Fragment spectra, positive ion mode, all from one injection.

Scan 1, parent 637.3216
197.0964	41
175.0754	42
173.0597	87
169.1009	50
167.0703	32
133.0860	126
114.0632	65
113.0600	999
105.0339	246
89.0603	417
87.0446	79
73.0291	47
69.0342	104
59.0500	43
Small ions: 113.0600 C6H9O2+, 89.0603 C4H9O2+, 87.0446 C4H7O2+, 69.0342 C4H5O+. Commonly read as 89.0603 (polyethylene glycol unit), though other structures fit. No formula scored well. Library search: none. Retention time: 1241 s.

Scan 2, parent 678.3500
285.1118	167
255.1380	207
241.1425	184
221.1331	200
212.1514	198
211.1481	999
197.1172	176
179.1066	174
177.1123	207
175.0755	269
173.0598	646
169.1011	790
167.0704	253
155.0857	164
Small ions: 155.0857 C12H11+. No formula scored well. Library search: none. Retention time: 1218 s.

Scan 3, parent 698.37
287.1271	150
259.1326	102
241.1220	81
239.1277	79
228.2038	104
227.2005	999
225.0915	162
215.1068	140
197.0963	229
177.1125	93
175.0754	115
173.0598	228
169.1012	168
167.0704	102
Small ions: 169.1012 C13H13+. No formula scored well. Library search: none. Retention time: 1229 s.

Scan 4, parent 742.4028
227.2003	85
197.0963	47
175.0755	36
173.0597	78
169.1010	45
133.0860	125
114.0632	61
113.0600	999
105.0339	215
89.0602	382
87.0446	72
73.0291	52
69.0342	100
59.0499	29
Small ions: 113.0600 C6H9O2+, 89.0602 C4H9O2+, 87.0446 C4H7O2+, 73.0291 C3H5O2+, 69.0342 C4H5O+. Commonly read as 89.0602 (polyethylene glycol unit), though other structures fit. No formula scored well. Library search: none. Retention time: 1213 s.

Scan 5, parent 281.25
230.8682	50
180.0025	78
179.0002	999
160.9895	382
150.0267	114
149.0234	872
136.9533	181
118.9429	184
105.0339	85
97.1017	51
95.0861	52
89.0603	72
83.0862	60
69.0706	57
Small ions: 97.1017 C7H13+, 95.0861 C7H11+, 89.0603 C4H9O2+, 83.0862 C6H11+, 69.0706 C5H9+. No formula scored well. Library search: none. Retention time: 1214 s.

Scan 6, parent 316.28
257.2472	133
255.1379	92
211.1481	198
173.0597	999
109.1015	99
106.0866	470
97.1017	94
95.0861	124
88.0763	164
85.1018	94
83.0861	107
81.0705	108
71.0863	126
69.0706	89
Small ions: 109.1015 C8H13+, 106.0866 C4H12NO2+, 97.1017 C7H13+, 95.0861 C7H11+, 88.0763 C4H10NO+, 85.1018 C6H13+, 83.0861 C6H11+, 81.0705 C6H9+, 71.0863 C5H11+, 69.0706 C5H9+. No formula scored well. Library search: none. Retention time: 1214 s.

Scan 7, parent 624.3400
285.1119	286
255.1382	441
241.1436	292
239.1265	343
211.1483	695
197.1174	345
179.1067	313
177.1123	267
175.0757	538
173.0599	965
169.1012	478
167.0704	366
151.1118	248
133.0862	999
Small ions: 169.1012 C13H13+. No formula scored well. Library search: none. Retention time: 1243 s.

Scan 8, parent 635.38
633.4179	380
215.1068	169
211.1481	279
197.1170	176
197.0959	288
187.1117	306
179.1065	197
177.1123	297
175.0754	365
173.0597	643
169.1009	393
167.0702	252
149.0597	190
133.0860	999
No formula scored well. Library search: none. Retention time: 1243 s.

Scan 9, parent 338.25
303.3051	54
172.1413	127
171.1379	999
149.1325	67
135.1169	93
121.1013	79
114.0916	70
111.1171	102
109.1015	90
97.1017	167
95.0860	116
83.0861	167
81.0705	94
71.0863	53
Small ions: 149.1325 C11H17+, 135.1169 C10H15+, 121.1013 C9H13+, 114.0916 C6H12NO+, 111.1171 C8H15+, 109.1015 C8H13+, 97.1017 C7H13+, 95.0860 C7H11+, 83.0861 C6H11+, 81.0705 C6H9+, 71.0863 C5H11+. No formula scored well. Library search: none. Retention time: 1239 s.

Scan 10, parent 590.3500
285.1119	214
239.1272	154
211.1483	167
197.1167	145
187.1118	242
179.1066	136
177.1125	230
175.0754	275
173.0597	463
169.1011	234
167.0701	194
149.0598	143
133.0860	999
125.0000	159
No formula scored well. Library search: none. Retention time: 1241 s.

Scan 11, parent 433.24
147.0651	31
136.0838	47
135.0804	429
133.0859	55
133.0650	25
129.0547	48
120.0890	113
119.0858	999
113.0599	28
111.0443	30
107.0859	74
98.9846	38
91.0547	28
Small ions: 119.0858 C9H11+, 107.0859 C8H11+. No formula scored well. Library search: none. Retention time: 1240 s.

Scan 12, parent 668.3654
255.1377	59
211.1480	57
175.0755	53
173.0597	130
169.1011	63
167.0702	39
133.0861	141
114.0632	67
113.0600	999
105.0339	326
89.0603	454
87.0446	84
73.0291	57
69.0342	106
Small ions: 113.0600 C6H9O2+, 89.0603 C4H9O2+, 87.0446 C4H7O2+, 73.0291 C3H5O2+, 69.0342 C4H5O+. Commonly read as 89.0603 (polyethylene glycol unit), though other structures fit. No formula scored well. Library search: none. Retention time: 1213 s.

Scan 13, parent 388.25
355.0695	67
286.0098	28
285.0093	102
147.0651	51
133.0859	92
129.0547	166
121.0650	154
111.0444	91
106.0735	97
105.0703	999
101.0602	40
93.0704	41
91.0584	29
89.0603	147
Reads as siloxane background ion. This scan alone may not settle the call. Retention time: 1233 s.

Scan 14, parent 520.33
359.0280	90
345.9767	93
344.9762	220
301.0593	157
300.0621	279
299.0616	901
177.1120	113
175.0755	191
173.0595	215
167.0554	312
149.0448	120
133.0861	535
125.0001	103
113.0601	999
Small ions: 113.0601 C6H9O2+. No formula scored well. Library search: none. Retention time: 1227 s.

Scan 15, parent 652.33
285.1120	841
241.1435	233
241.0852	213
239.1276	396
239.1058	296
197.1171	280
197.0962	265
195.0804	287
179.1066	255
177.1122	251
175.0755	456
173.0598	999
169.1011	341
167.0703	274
No formula scored well. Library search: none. Retention time: 1224 s.

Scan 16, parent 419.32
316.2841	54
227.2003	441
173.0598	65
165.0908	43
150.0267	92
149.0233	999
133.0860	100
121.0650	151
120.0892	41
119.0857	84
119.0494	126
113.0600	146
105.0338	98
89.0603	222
Small ions: 119.0857 C9H11+, 113.0600 C6H9O2+, 89.0603 C4H9O2+. Commonly read as 89.0603 (polyethylene glycol unit), though other structures fit. No formula scored well. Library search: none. Retention time: 1219 s.

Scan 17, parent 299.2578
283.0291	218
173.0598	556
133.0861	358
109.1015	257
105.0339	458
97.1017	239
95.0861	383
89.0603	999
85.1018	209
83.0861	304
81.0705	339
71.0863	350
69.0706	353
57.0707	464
Small ions: 109.1015 C8H13+, 97.1017 C7H13+, 95.0861 C7H11+, 89.0603 C4H9O2+, 85.1018 C6H13+, 83.0861 C6H11+, 81.0705 C6H9+, 71.0863 C5H11+, 69.0706 C5H9+, 57.0707 C4H9+. Commonly read as 89.0603 (polyethylene glycol unit), though other structures fit. No formula scored well. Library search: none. Retention time: 1214 s.

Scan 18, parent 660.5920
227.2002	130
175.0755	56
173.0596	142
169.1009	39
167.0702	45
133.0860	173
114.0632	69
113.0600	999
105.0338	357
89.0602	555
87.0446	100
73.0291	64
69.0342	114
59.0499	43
Small ions: 113.0600 C6H9O2+, 89.0602 C4H9O2+, 87.0446 C4H7O2+, 73.0291 C3H5O2+, 69.0342 C4H5O+. Commonly read as 89.0602 (polyethylene glycol unit), though other structures fit. No formula scored well. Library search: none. Retention time: 1210 s.

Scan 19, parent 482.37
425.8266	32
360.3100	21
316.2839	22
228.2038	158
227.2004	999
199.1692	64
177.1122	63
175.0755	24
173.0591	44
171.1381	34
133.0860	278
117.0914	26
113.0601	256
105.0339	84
Small ions: 113.0601 C6H9O2+. No formula scored well. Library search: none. Retention time: 1230 s.

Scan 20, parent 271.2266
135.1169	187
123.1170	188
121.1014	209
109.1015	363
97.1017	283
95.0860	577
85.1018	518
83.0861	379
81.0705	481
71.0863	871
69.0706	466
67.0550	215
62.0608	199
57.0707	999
Small ions: 123.1170 C9H15+, 109.1015 C8H13+, 97.1017 C7H13+, 95.0860 C7H11+, 85.1018 C6H13+, 83.0861 C6H11+, 81.0705 C6H9+, 71.0863 C5H11+, 69.0706 C5H9+, 67.0550 C5H7+, 62.0608 C2H8NO+, 57.0707 C4H9+. No formula scored well. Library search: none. Retention time: 1214 s.

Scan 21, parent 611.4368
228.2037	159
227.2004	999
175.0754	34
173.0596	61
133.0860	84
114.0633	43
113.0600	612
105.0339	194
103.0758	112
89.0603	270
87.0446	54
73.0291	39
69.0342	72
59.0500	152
Small ions: 113.0600 C6H9O2+, 103.0758 C5H11O2+, 89.0603 C4H9O2+, 87.0446 C4H7O2+, 69.0342 C4H5O+, 59.0500 C3H7O+. Commonly read as 89.0603 (polyethylene glycol unit), though other structures fit. No formula scored well. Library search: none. Retention time: 1227 s.

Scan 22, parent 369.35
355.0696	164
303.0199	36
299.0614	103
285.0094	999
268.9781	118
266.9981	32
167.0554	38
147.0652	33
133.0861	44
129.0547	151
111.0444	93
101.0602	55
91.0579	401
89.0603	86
Small ions: 111.0444 C6H7O2+, 101.0602 C5H9O2+, 89.0603 C4H9O2+. No formula scored well. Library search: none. Retention time: 1240 s.

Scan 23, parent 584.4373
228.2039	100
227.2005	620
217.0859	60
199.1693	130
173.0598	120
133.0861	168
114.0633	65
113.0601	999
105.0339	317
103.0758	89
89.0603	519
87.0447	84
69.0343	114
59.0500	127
Small ions: 113.0601 C6H9O2+, 103.0758 C5H11O2+, 89.0603 C4H9O2+, 87.0447 C4H7O2+, 69.0343 C4H5O+, 59.0500 C3H7O+. Commonly read as 89.0603 (polyethylene glycol unit), though other structures fit. No formula scored well. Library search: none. Retention time: 1221 s.

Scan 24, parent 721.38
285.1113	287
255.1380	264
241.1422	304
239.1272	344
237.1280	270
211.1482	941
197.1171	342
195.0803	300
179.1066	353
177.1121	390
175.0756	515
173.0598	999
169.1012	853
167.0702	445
No formula scored well. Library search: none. Retention time: 1212 s.

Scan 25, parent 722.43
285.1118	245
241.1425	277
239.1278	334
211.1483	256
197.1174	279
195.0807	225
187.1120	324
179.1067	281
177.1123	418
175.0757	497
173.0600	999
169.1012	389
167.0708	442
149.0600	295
Small ions: 169.1012 C13H13+. No formula scored well. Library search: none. Retention time: 1225 s.

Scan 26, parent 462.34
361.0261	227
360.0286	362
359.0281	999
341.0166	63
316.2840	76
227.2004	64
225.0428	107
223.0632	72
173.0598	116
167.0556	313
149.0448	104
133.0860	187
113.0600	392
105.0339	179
Reads as siloxane background ion. Retention time: 1220 s.

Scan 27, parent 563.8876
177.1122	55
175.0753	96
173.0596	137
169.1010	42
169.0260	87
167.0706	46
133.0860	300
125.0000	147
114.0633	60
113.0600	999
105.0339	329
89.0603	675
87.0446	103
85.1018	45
Small ions: 113.0600 C6H9O2+, 89.0603 C4H9O2+, 87.0446 C4H7O2+. Commonly read as 89.0603 (polyethylene glycol unit), though other structures fit. No formula scored well. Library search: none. Retention time: 1244 s.

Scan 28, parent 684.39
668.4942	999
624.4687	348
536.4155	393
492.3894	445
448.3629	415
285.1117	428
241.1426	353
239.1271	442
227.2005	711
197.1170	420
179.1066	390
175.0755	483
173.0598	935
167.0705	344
No formula scored well. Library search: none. Retention time: 1226 s.

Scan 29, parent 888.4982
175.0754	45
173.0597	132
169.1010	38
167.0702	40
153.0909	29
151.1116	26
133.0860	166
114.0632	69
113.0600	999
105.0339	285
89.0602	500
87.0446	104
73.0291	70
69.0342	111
Small ions: 113.0600 C6H9O2+, 89.0602 C4H9O2+, 87.0446 C4H7O2+, 73.0291 C3H5O2+, 69.0342 C4H5O+. Commonly read as 89.0602 (polyethylene glycol unit), though other structures fit. No formula scored well. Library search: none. Retention time: 1243 s.

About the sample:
Organism: Theonella swinhoei
Mass spectrometer: Q Exactive
Preparation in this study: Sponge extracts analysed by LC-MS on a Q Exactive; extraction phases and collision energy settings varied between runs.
Dataset: Theonella swinhoei (white chemotype)
